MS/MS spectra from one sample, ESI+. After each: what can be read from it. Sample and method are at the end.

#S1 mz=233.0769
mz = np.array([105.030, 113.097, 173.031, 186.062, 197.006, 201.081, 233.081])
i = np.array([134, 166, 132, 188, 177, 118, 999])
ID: The ion is C11H14NaO4+. Another ion of the same compound would help confirm this. It comes off at 2.8 min.

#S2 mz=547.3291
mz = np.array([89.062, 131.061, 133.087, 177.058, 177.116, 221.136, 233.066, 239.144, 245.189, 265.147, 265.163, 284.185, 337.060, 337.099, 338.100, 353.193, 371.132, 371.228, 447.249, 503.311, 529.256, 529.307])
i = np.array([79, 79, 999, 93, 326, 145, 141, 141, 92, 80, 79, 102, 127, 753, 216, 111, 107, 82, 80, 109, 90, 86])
label = ["", "", "C6H13O3+", "", "", "", "C9H13O7+", "C17H19O+", "C17H25O+", "C15H21O4+", "C12H25O6+", "", "", "C9H21O13+", "", "", "", "C16H35O9+", "C18H39O12+", "C22H47O12+", "", ""]
ID: [M+H]+ of C24H50O13; best candidate, uncertain: dodecaethylene glycol, OCCOCCOCCOCCOCCOCCOCCOCCOCCOCCOCCOCCO. Likely class: Organooxygen compounds. (p = 0.54). It comes off at 2.9 min.
Candidates for C24H50O13 [M+H]+, with the chance of each: dodecaethylene glycol, OCCOCCOCCOCCOCCOCCOCCOCCOCCOCCOCCOCCO: 0.54 | none of these: 0.46

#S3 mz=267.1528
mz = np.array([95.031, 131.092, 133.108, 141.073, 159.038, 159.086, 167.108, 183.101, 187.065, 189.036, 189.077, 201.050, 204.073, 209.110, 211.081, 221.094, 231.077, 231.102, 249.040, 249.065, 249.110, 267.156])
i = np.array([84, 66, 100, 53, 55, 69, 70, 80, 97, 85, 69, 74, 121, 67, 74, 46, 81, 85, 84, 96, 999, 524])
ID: Ion formula probably C13H24NaO4+. Another ion of the same compound would help confirm this. Much of the strong signal is not assigned to this ion. It comes off at 2.8 min.

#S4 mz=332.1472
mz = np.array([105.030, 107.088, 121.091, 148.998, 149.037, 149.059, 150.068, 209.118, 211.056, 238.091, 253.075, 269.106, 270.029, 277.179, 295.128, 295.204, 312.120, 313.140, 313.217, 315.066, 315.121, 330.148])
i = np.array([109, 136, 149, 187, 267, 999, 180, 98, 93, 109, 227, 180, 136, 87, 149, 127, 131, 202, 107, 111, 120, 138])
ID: Ion formula probably C18H22NO5+. Much of the strong signal is not assigned to this ion. It comes off at 2.8 min.

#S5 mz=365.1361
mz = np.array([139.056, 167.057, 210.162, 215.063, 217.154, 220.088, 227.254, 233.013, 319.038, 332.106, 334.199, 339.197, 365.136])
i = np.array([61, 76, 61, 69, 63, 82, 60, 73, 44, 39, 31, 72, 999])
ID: Ion formula probably C20H22NaO5+. Another ion of the same compound would help confirm this. It comes off at 2.9 min.

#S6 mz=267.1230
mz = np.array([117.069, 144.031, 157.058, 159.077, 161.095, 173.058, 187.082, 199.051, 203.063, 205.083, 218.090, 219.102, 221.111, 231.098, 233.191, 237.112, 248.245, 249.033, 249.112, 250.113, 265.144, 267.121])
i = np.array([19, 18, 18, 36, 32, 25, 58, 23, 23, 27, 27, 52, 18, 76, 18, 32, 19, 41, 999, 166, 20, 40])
label = ["", "", "", "", "", "", "", "", "", "", "", "", "", "", "", "", "", "", "C15H13N4+", "", "", "C15H15N4O+ precursor"]
ID: [M+H]+ of C15H14N4O; best candidate, uncertain: fepitrizol, Cn1nc(-c2cccnc2)nc1-c1ccccc1CO. This scan alone may not settle the call. (p = 0.66). It comes off at 2.9 min.
Candidates for C15H14N4O [M+H]+, with the chance of each: fepitrizol, Cn1nc(-c2cccnc2)nc1-c1ccccc1CO: 0.66 | none of these: 0.34

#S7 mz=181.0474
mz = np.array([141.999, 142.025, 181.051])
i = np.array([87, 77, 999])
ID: Ion formula probably C9H9O4+. This scan alone may not settle the call. It comes off at 2.9 min.

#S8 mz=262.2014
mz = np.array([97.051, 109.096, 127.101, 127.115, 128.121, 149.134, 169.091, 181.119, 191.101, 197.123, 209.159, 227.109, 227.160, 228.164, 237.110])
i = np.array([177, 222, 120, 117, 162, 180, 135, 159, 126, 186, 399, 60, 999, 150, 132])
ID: The ion is C13H28NO4+. This scan alone may not settle the call. Much of the strong signal is not assigned to this ion. It comes off at 2.9 min.

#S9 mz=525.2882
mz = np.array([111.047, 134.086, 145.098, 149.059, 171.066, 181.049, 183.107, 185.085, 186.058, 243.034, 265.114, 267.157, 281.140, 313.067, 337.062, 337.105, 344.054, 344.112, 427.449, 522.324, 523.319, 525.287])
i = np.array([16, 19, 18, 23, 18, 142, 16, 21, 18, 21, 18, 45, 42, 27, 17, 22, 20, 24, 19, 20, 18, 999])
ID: The ion is C22H46NaO12+. Another ion of the same compound would help confirm this. It comes off at 2.8 min.

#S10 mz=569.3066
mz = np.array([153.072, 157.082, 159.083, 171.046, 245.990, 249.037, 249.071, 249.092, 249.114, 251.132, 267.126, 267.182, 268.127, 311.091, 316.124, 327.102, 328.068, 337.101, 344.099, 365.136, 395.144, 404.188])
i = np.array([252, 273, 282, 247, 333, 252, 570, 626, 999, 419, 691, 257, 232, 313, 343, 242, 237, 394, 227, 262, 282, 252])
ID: Ion formula probably C24H50NaO13+. Another ion of the same compound would help confirm this. It comes off at 2.9 min.

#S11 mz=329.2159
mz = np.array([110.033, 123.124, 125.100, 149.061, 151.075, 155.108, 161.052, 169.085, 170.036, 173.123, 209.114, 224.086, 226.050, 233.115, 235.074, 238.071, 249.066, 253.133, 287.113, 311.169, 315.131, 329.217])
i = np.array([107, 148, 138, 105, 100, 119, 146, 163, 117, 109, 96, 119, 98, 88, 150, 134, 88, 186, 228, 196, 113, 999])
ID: Low-mass fragments fit 155.108 C9H15O2+, 110.033 C4H4N3O+. It comes off at 2.8 min.

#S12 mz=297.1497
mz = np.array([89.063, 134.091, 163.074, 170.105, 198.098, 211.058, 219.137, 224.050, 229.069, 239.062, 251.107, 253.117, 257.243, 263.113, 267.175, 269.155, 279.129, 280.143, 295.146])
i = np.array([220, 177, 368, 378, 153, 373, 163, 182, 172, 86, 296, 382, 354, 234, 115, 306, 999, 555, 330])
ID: Ion formula probably C19H21O3+. This scan alone may not settle the call. Much of the strong signal is not assigned to this ion. It comes off at 2.9 min.

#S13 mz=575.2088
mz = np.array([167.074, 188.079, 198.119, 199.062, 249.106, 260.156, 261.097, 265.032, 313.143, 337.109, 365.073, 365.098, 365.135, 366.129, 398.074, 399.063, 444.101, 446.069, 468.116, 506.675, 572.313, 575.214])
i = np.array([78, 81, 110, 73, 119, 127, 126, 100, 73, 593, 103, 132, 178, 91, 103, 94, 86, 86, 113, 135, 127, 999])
label = ["", "", "", "C9H11O5+", "", "", "", "", "", "C11H22NaO10+", "", "C19H18NaO6+", "C20H22NaO5+", "", "", "", "", "", "", "", "", "C27H36NaO12+ precursor"]
ID: Ion formula probably C27H36NaO12+. This scan alone may not settle the call. (p = 0.78). It comes off at 2.9 min.

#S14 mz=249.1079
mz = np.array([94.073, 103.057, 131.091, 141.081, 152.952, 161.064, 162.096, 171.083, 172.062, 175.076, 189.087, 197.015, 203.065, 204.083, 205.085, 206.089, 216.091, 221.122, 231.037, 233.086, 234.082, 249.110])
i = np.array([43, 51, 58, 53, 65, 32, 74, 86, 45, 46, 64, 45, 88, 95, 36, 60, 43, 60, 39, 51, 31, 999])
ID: The ion is C12H18NaO4+. Another ion of the same compound would help confirm this. It comes off at 2.8 min.

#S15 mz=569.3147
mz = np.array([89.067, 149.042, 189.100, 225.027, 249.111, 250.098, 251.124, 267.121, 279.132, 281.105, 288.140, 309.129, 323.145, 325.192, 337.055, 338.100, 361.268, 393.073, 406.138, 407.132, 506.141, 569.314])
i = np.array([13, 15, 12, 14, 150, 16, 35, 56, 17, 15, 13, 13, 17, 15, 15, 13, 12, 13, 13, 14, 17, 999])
label = ["", "", "", "", "", "", "", "", "", "C14H17O6+", "", "", "", "", "", "", "", "", "", "", "", "C24H50NaO13+ precursor"]
ID: [M+Na]+ of C24H50O13, probably dodecaethylene glycol, OCCOCCOCCOCCOCCOCCOCCOCCOCCOCCOCCOCCO. Another ion of the same compound would help confirm this. (p = 0.75). It comes off at 2.9 min.

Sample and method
Organism: Homo sapiens
Mass spectrometer: maXis
Sample metadata: clinical group: deceased; method: reverse phase C18, positive ESI, maXis II; treatment: decomposition of donor body outdoors; material: skin swab; extract: 80% methanol
Study: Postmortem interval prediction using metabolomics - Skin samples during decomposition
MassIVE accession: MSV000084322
